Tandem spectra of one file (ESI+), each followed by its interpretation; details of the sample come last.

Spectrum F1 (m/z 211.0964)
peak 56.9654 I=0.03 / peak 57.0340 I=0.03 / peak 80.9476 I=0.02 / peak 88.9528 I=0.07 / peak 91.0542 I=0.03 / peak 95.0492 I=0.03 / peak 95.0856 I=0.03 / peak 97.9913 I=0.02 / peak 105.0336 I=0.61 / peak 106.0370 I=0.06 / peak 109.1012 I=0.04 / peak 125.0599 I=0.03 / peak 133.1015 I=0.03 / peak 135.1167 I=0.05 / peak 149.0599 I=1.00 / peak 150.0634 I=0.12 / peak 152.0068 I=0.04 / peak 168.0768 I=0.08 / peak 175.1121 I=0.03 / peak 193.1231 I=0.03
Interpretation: Likely 2-(2-Hydroxyethoxy)ethyl benzoate, O=C(OCCOCCO)c1ccccc1 (C11H14O4, [M+H]+). Elutes at 132 s.
Ranked candidates for C11H14O4 [M+H]+: 2-(2-Hydroxyethoxy)ethyl benzoate, O=C(OCCOCCO)c1ccccc1 0.72; not listed 0.28
Peak assignments: m/z 149.0599 C9H9O2+ (piece *CCOC(=O)c1ccccc1); m/z 105.0336 C7H5O+ benzoyl

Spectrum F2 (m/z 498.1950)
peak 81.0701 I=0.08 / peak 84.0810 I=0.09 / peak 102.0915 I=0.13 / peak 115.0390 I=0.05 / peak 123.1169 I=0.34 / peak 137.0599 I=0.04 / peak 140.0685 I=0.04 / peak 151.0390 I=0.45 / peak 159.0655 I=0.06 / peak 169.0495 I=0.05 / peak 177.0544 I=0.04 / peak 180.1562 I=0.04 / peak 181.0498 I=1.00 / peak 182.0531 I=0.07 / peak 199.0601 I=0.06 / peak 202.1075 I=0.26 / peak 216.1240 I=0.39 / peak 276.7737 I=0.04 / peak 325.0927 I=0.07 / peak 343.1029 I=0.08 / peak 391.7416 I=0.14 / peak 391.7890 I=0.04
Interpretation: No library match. Tentative formulas, best first: C23H32NO11+ (85% of fragment height). By mass alone: 123.1169 C9H15+, 115.0390 C5H7O3+, 102.0915 C5H12NO+, 84.0810 C5H10N+, 81.0701 C6H9+. Elutes at 131 s.

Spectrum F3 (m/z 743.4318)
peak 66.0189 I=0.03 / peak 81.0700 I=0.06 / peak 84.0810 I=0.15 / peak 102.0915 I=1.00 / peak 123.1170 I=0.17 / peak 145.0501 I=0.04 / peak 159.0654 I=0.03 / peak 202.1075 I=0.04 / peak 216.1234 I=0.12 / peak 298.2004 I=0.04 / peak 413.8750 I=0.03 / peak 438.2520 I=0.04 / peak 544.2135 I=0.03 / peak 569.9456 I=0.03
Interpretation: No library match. Tentative formulas, best first: C37H63N2O13+ (86% of fragment height). By mass alone: 123.1170 C9H15+, 102.0915 C5H12NO+, 84.0810 C5H10N+, 81.0700 C6H9+. Elutes at 130 s.

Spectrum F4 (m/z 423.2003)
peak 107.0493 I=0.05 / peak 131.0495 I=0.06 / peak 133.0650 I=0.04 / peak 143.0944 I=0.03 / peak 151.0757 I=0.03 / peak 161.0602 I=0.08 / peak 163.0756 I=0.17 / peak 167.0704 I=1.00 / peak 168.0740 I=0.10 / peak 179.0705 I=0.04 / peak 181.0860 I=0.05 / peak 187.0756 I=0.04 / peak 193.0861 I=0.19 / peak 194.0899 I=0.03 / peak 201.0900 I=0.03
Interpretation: Tentatively 5,5'-Dimethoxysecoisolariciresinol, COc1cc(CC(CO)C(CO)Cc2cc(OC)c(O)c(OC)c2)cc(OC)c1O (C22H30O8, [M+H]+). Class: Dibenzylbutane lignans. Elutes at 132 s.
Ranked candidates for C22H30O8 [M+H]+: 5,5'-Dimethoxysecoisolariciresinol, COc1cc(CC(CO)C(CO)Cc2cc(OC)c(O)c(OC)c2)cc(OC)c1O 0.55; COc1cc(CC(O)C(O)CC(O)CCc2cc(OC)c(O)c(OC)c2)ccc1O 0.04; not listed 0.41
Peak assignments: m/z 193.0861 C11H13O3+; m/z 181.0860 C10H13O3+; m/z 167.0704 C9H11O3+; m/z 163.0756 C10H11O2+; m/z 161.0602 C10H9O2+; m/z 133.0650 C9H9O+; m/z 131.0495 C9H7O+; m/z 107.0493 C7H7O+

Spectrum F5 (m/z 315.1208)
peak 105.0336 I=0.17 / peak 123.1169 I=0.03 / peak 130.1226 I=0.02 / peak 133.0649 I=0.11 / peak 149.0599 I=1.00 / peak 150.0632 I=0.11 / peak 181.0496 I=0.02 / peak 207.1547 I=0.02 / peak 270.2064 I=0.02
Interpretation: Likely Diethylene glycol dibenzoate, O=C(OCCOCCOC(=O)c1ccccc1)c1ccccc1 (C18H18O5, [M+H]+). Elutes at 130 s.
Ranked candidates for C18H18O5 [M+H]+: Diethylene glycol dibenzoate, O=C(OCCOCCOC(=O)c1ccccc1)c1ccccc1 0.83; not listed 0.17
Peak assignments: m/z 149.0599 C9H9O2+ (piece *CCOC(=O)c1ccccc1); m/z 133.0649 C9H9O+; m/z 105.0336 C7H5O+ benzoyl

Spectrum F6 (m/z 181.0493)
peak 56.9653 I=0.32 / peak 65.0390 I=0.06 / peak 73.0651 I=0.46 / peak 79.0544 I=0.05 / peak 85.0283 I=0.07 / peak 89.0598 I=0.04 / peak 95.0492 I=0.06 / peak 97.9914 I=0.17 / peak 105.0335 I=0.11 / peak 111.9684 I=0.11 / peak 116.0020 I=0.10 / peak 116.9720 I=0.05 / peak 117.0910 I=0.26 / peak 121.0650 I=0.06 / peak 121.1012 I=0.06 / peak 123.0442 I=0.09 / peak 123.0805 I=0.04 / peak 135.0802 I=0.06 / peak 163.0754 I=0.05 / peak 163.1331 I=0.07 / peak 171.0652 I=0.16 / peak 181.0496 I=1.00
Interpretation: The ion is C9H9O4+. May be an in-source fragment. Elutes at 127 s.

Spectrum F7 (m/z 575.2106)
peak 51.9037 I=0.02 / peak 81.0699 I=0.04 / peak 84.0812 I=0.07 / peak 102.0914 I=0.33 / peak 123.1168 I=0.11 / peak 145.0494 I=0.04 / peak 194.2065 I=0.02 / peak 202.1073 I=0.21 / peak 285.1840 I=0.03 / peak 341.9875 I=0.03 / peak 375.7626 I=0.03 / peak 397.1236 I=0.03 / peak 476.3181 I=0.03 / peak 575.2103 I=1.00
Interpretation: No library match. No formula scored well. By mass alone: 123.1168 C9H15+, 102.0914 C5H12NO+, 84.0812 C5H10N+, 81.0699 C6H9+. Elutes at 126 s.

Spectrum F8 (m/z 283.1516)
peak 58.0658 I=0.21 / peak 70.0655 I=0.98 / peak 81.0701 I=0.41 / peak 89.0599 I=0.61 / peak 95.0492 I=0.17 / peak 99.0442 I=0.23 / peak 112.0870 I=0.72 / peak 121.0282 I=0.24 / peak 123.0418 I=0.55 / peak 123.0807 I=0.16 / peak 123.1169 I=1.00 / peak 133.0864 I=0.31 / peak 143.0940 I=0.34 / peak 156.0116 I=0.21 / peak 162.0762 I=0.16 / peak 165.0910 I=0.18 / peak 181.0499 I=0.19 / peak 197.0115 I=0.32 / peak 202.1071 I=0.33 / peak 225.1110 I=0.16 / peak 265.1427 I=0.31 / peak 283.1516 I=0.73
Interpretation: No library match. No formula scored well. By mass alone: 133.0864 C6H13O3+, 123.1169 C9H15+, 99.0442 C5H7O2+, 89.0599 C4H9O2+, 81.0701 C6H9+, 70.0655 C4H8N+, 58.0658 C3H8N+. Elutes at 126 s.

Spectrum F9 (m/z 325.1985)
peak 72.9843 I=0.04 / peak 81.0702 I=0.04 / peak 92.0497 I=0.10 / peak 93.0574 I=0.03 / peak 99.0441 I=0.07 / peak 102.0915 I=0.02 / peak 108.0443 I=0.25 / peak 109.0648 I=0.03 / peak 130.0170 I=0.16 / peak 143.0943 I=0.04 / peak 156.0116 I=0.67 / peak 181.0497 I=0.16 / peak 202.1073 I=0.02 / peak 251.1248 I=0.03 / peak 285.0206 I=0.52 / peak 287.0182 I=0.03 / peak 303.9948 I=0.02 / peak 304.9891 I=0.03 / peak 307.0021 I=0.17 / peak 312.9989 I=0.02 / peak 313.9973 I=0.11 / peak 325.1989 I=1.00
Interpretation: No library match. No formula scored well. By mass alone: 99.0441 C5H7O2+, 92.0497 C6H6N+, 81.0702 C6H9+. Elutes at 128 s.

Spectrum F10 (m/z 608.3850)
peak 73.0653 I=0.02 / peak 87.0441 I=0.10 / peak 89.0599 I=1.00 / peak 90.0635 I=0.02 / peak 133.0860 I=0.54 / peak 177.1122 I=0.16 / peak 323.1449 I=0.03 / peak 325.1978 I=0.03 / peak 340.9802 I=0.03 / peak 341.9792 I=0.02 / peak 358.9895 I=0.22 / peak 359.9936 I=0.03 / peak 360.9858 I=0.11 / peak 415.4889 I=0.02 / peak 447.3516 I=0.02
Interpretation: Tentatively HO-PEG13-OH, OCCOCCOCCOCCOCCOCCOCCOCCOCCOCCOCCOCCOCCO (C26H54O14, [M+NH4]+). Elutes at 129 s.
Ranked candidates for C26H54O14 [M+NH4]+: HO-PEG13-OH, OCCOCCOCCOCCOCCOCCOCCOCCOCCOCCOCCOCCOCCO 0.63; not listed 0.37
Peak assignments: m/z 177.1122 C8H17O4+; m/z 133.0860 C6H13O3+; m/z 89.0599 C4H9O2+; m/z 87.0441 C4H7O2+

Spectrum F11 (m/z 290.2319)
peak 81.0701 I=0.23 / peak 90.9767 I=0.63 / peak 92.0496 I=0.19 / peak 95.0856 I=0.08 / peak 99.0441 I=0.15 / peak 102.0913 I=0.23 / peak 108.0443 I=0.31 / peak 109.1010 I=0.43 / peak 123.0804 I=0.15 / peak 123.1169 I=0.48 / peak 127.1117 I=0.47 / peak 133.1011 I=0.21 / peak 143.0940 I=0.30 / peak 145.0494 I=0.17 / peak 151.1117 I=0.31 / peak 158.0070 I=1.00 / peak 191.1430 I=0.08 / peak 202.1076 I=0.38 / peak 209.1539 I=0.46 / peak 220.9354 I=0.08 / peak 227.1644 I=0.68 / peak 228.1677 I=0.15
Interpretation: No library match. No formula scored well. By mass alone: 81.0701 C6H9+. Elutes at 130 s.

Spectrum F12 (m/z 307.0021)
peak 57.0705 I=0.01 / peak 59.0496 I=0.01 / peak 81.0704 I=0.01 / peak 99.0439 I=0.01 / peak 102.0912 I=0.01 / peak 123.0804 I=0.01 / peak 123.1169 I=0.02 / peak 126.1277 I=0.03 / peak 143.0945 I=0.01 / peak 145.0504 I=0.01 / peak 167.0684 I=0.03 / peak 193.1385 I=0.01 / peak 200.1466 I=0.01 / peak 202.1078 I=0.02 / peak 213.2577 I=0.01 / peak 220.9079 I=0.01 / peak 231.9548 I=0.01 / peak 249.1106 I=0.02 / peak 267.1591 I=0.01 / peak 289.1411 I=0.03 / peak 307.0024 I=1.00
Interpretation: The ion is C10H9ClN4NaO2S+. Another ion of the same compound would help confirm this. Elutes at 129 s.

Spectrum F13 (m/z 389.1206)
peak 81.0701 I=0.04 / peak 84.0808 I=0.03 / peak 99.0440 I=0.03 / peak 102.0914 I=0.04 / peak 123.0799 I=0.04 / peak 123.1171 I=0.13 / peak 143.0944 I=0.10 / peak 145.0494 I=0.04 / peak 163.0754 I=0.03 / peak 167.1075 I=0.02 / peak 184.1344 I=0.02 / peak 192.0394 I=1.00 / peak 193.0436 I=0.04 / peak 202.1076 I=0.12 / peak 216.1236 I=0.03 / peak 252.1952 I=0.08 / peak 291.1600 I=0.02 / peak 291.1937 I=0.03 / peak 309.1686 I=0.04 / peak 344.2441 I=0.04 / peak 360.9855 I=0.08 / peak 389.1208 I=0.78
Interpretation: Ion formula probably C18H22NaO8+. Elutes at 127 s.
Peak assignments: m/z 389.1208 precursor; m/z 192.0394 C8H9NaO4+•; m/z 123.1171 C9H15+

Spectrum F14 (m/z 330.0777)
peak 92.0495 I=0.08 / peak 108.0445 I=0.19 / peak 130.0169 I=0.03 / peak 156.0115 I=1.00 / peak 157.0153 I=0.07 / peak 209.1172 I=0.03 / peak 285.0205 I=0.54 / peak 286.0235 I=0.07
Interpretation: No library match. Tentative formulas, best first: C15H17NNaO4S+ (85% of fragment height). Mass differences fit C2H7N to 285.0205. By mass alone: 108.0445 C6H6NO+, 92.0495 C6H6N+. Elutes at 128 s.

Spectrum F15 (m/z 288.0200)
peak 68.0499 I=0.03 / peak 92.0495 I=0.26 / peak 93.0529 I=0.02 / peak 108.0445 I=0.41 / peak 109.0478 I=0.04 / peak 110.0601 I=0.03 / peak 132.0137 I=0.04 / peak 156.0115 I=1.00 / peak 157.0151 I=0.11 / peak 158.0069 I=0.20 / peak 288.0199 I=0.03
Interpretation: Tentatively Cc1onc(NS(=O)(=O)c2ccc(N)cc2)c1Cl (C10H10ClN3O3S, [M+H]+). Elutes at 128 s.
Ranked candidates for C10H10ClN3O3S [M+H]+: Cc1onc(NS(=O)(=O)c2ccc(N)cc2)c1Cl 0.67; not listed 0.33
Peak assignments: m/z 288.0199 precursor; m/z 156.0115 C6H6NO2S+; m/z 108.0445 C6H6NO+; m/z 92.0495 C6H6N+

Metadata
Instrument: Q Exactive
Method: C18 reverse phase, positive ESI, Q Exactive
Run type: blank
Tags: SEED, untargeted metabolomics, fecal
